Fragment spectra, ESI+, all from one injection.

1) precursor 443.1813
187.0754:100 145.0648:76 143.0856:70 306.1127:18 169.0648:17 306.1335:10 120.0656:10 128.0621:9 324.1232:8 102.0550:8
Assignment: Tentative composition C23H27N2O7+. (p = 0.57). Retention 4.5 min.
Peak formulas, by exact mass: 102.0550 C4H8NO2+; 120.0656 C4H10NO3+; 143.0856 C11H11+; 145.0648 C10H9O+; 169.0648 C12H9O+; 187.0754 C12H11O2+; 306.1127 C19H16NO3+; 306.1335 C16H20NO5+; 324.1232 C19H18NO4+

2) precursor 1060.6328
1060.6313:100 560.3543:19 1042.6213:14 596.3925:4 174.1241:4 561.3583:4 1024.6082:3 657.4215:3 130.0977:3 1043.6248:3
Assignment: Losses from the precursor: H2O to 1042.6213. Low-mass fragments fit 130.0977 C5H12N3O+. Formula: undetermined. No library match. Retention 4.5 min.

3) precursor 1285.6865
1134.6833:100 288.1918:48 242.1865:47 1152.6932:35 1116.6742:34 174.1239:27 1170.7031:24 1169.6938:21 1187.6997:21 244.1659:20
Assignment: Low-mass fragments fit 174.1239 C7H16N3O2+. Formula: undetermined. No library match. Retention 4.5 min.

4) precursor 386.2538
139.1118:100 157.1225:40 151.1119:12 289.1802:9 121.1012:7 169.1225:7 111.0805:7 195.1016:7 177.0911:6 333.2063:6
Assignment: Tentative composition C20H36NO6+. (p = 0.85). Retention 4.5 min.
Peak formulas, by exact mass: 111.0805 C7H11O+; 121.1012 C9H13+; 139.1118 C9H15O+; 151.1119 C10H15O+; 157.1225 C9H17O2+; 169.1225 C10H17O2+; 177.0911 C11H13O2+; 195.1016 C11H15O3+; 289.1802 C18H25O3+; 333.2063 C20H29O4+

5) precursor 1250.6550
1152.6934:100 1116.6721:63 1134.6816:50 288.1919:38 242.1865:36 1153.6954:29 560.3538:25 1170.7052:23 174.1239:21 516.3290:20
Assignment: Low-mass fragments fit 174.1239 C7H16N3O2+. Formula: undetermined. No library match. Retention 4.6 min.

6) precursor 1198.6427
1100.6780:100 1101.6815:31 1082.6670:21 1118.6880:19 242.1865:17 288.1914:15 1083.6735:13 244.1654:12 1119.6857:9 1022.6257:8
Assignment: Losses from the precursor: SO3 to 1118.6880. Formula: undetermined. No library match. Retention 4.6 min.

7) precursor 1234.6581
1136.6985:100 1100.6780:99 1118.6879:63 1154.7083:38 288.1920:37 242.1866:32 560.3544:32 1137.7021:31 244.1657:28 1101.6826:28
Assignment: Formula: undetermined. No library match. Retention 4.6 min.

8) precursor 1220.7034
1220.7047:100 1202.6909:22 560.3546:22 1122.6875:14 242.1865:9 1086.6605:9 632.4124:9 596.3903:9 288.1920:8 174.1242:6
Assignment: Losses from the precursor: H2O to 1202.6909. Formula: undetermined. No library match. Retention 4.7 min.

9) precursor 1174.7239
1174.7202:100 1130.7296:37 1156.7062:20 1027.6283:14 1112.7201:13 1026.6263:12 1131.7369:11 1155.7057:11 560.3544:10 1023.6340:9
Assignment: Formula: undetermined. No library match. Retention 4.7 min.

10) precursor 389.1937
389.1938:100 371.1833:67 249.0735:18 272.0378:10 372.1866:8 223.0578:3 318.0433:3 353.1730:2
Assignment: Tentative composition C20H30NaO6+. (p = 0.86). Retention 4.7 min.
Peak formulas, by exact mass: 223.0578 C9H12NaO5+; 249.0735 C11H14NaO5+; 371.1833 C20H28NaO5+; 389.1938 C20H30NaO6+ (precursor)

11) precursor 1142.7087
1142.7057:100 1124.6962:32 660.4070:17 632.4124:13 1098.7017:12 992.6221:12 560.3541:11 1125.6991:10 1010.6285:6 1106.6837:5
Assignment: Losses from the precursor: H2O to 1124.6962. Formula: undetermined. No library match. Retention 4.8 min.

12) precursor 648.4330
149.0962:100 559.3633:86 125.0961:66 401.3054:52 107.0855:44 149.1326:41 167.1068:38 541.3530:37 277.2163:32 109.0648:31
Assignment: Low-mass fragments fit 167.1068 C10H15O2+, 149.1326 C11H17+, 149.0962 C10H13O+, 125.0961 C8H13O+, 109.0648 C7H9O+, 107.0855 C8H11+. Formula: undetermined. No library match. Retention 4.9 min.

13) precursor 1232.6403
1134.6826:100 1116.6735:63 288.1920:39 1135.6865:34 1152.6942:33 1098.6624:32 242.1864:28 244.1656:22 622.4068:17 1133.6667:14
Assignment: Formula: undetermined. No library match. Retention 4.9 min.

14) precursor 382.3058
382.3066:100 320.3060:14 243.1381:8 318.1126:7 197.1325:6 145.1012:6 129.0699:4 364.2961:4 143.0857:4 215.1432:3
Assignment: Losses from the precursor: H2O to 364.2961. Low-mass fragments fit 145.1012 C11H13+, 143.0857 C11H11+, 129.0699 C10H9+. Formula: undetermined. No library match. Retention 4.9 min.

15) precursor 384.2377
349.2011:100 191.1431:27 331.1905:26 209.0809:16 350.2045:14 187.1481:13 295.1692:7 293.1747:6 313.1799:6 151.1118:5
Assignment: Ion C20H34NO6+, likely [M+NH4]+ of C20H30O6; structure open. (p = 0.74). Retention 5.0 min.
Peak formulas, by exact mass: 151.1118 C10H15O+; 187.1481 C14H19+; 191.1431 C13H19O+; 209.0809 C11H13O4+; 293.1747 C17H25O4+; 295.1692 C20H23O2+; 313.1799 C20H25O3+; 331.1905 C20H27O4+; 349.2011 C20H29O5+

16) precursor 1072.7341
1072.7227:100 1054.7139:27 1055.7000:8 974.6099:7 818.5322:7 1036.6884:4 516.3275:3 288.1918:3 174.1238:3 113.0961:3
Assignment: Low-mass fragments fit 174.1238 C7H16N3O2+, 113.0961 C7H13O+. Formula: undetermined. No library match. Retention 5.0 min.

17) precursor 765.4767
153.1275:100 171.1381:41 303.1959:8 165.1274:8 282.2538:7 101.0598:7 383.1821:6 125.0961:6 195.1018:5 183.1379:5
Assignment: Tentative composition C42H69O12+. (p = 0.54). Retention 5.0 min.
Peak formulas, by exact mass: 101.0598 C5H9O2+; 125.0961 C8H13O+; 153.1275 C10H17O+; 165.1274 C11H17O+; 171.1381 C10H19O2+; 183.1379 C11H19O2+; 195.1018 C11H15O3+; 303.1959 C19H27O3+

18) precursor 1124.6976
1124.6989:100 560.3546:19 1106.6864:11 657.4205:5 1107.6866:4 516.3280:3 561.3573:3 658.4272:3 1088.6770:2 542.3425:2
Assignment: Losses from the precursor: H2O to 1106.6864, 2 H2O to 1088.6770. Formula: undetermined. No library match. Retention 5.1 min.

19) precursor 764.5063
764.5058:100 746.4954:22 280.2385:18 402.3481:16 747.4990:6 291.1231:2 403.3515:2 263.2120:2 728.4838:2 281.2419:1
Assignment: Losses from the precursor: H2O to 746.4954. Formula: undetermined. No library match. Retention 5.1 min.

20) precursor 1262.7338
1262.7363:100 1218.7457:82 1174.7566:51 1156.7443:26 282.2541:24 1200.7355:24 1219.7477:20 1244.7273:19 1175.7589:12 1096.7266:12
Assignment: Losses from the precursor: H2O to 1244.7273, CO2 to 1218.7457. Formula: undetermined. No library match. Retention 5.2 min.

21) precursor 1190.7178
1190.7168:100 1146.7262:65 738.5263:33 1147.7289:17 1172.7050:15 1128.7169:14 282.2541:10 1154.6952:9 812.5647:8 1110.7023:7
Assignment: Losses from the precursor: H2O to 1172.7050, 2 H2O to 1154.6952, CO2 to 1146.7262. Formula: undetermined. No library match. Retention 5.2 min.

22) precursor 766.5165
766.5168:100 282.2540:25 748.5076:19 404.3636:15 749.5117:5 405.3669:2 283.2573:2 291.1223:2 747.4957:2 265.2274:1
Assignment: Tentative composition C36H72N5O12+. Another ion of the same compound would help confirm this. (p = 0.54). Retention 5.2 min.
Peak formulas, by exact mass: 265.2274 C16H29N2O+; 282.2540 C16H32N3O+; 291.1223 C16H19O5+; 404.3636 C25H46N3O+; 748.5076 C36H70N5O11+; 766.5168 C36H72N5O12+ (precursor)

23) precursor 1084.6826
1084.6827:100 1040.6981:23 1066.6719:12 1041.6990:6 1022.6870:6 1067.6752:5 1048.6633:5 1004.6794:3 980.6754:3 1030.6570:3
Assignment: Losses from the precursor: H2O to 1066.6719, 2 H2O to 1048.6633. Formula: undetermined. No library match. Retention 5.2 min.

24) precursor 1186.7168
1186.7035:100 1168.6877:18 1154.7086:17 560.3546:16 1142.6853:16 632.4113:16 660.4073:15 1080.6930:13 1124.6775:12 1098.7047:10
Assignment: Formula: undetermined. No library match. Retention 5.3 min.

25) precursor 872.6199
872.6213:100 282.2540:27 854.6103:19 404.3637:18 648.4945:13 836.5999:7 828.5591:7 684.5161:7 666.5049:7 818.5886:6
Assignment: Losses from the precursor: H2O to 854.6103, 2 H2O to 836.5999, 3 H2O to 818.5886. Formula: undetermined. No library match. Retention 5.3 min.

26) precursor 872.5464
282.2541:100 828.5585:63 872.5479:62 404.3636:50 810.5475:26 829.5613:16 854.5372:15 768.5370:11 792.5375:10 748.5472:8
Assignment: Losses from the precursor: H2O to 854.5372, CO2 to 828.5585. Formula: undetermined. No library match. Retention 5.3 min.

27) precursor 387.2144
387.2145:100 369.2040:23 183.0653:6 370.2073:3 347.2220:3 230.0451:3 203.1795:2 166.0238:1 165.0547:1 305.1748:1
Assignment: Tentative composition C21H32NaO5+. (p = 0.68). Retention 5.4 min.
Ranked candidates for C21H32O5 [M+Na]+: CC(C)=CCCC(C)C1=CCC(C)(O)C1CC1=C(O)C(O)C(O)CC1=O (in silico) 7%; BCA 2, CC(=CCCC(C)C1=CCC(C)(O)C1CC1=C(O)C(O)CCC1=O)CO 4%; something else 89%
Peak formulas, by exact mass: 165.0547 C9H9O3+; 183.0653 C9H11O4+; 203.1795 C15H23+; 347.2220 C21H31O4+; 369.2040 C21H30NaO4+; 387.2145 C21H32NaO5+ (precursor)

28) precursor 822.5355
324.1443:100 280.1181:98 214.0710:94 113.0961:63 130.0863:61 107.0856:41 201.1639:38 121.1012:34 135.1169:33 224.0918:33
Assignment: Tentative composition C45H76NO12+. (p = 0.57). Retention 5.4 min.
Peak formulas, by exact mass: 107.0856 C8H11+; 113.0961 C7H13O+; 121.1012 C9H13+; 135.1169 C10H15+; 201.1639 C15H21+; 214.0710 C9H12NO5+; 224.0918 C11H14NO4+; 280.1181 C14H18NO5+; 324.1443 C16H22NO6+

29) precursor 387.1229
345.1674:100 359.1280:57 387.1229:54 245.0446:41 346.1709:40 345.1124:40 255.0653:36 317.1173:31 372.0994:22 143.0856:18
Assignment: Tentative composition C24H19O5+. (p = 0.89). Retention 5.5 min.
Peak formulas, by exact mass: 143.0856 C11H11+; 245.0446 C13H9O5+; 255.0653 C15H11O4+; 317.1173 C21H17O3+; 345.1124 C22H17O4+; 359.1280 C23H19O4+; 372.0994 C23H16O5+•; 387.1229 C24H19O5+ (precursor)

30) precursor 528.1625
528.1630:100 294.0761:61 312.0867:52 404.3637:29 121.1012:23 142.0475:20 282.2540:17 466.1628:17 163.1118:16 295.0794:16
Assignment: Ion C28H27NNaO8+, likely [M+Na]+ of C28H27NO8; structure open. Another ion of the same compound would help confirm this. (p = 0.76). Retention 5.5 min.
Peak formulas, by exact mass: 121.1012 C9H13+; 142.0475 C4H9NNaO3+; 163.1118 C11H15O+; 294.0761 C17H12NO4+; 312.0867 C17H14NO5+; 466.1628 C27H25NNaO5+; 528.1630 C28H27NNaO8+ (precursor)

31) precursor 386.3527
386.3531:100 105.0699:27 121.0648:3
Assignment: Low-mass fragments fit 121.0648 C8H9O+, 105.0699 C8H9+. Candidate ion formulas, none certain: C25H44N3+, score 0.37. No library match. Retention 5.8 min.

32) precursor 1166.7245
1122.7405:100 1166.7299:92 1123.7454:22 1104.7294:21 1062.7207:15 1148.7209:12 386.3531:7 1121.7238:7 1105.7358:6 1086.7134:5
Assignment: Tentative composition C59H105N3NaO18+. (p = 0.57). Retention 5.9 min.
Peak formulas, by exact mass: 386.3531 C25H44N3+; 1104.7294 C58H103N3NaO15+; 1122.7405 C58H105N3NaO16+; 1148.7209 C59H103N3NaO17+; 1166.7299 C59H105N3NaO18+ (precursor)

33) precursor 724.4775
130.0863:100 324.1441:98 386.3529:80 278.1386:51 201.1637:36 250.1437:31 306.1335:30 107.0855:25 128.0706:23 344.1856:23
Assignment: Candidate ion formulas, none certain: C43H66NO8+, score 0.55; C36H71NO11P+, score 0.09. The first would be C43H65NO8 as [M+H]+. If C43H66NO8+: fragments: 344.1856 C20H26NO4+, 324.1441 C16H22NO6+, 306.1335 C16H20NO5+, 278.1386 C15H20NO4+, 250.1437 C14H20NO3+, 201.1637 C15H21+, 130.0863 C6H12NO2+, 128.0706 C6H10NO2+, 107.0855 C8H11+. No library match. Retention 6.0 min.

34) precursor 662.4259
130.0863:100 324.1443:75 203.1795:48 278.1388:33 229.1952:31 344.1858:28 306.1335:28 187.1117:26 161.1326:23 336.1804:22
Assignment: Ion C37H60NO9+, likely [M+H]+ of C37H59NO9; structure open. (p = 0.83). Retention 6.1 min.
Peak formulas, by exact mass: 130.0863 C6H12NO2+; 161.1326 C12H17+; 187.1117 C13H15O+; 203.1795 C15H23+; 229.1952 C17H25+; 278.1388 C15H20NO4+; 306.1335 C16H20NO5+; 324.1443 C16H22NO6+; 336.1804 C18H26NO5+; 344.1858 C20H26NO4+

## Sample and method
Sample origin: Streptomyces sp.
Instrument: Q Exactive
Extract: methanol
Method: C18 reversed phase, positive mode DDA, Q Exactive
Time: 14 days
Medium: ISP-2 agar
Material: culture extract
Title: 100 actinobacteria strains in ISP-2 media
